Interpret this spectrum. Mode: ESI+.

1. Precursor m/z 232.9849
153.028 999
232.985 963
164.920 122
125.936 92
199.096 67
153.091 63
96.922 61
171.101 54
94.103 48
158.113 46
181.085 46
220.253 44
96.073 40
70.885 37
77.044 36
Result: Neutral losses: SO3 to 153.028. Retention 2.2 min.

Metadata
Sample origin: Homo sapiens
Acquired on: Q Exactive
Study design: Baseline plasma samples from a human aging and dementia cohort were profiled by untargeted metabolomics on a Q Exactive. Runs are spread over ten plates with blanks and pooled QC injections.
Material: blood plasma
Data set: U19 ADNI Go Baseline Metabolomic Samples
